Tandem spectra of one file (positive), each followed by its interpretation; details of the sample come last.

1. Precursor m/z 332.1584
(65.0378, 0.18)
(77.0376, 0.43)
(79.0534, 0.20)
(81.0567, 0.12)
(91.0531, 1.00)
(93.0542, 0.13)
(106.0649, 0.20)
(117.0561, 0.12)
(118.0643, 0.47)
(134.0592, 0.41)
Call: Tentative formulas, best first: C17H22N3O4+ 0.58. The first would be C17H21N3O4 as [M+H]+. Assuming C17H22N3O4+: peaks explained: 134.0592 C8H8NO+, 118.0643 C8H8N+, 106.0649 C7H8N+, 91.0531 C7H7+, 79.0534 C6H7+, 77.0376 C6H5+. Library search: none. Retention time: 66 s.

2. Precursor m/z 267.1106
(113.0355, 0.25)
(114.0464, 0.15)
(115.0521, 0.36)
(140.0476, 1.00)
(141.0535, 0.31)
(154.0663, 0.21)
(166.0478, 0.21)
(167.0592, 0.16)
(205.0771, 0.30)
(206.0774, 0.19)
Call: Tentative composition C16H15N2O2+. This ion alone may not settle the call. Retention time: 72 s.

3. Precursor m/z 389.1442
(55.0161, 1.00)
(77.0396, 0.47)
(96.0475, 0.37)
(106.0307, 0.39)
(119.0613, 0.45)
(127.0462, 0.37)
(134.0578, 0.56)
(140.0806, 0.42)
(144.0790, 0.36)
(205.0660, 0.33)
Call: Fragments with one fitting formula: 55.0161 C3H3O+. No confident formula. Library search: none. Retention time: 94 s.

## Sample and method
Source: Antarctic bacteria
Instrument: Agilent QTOF
Medium: IMA
Study: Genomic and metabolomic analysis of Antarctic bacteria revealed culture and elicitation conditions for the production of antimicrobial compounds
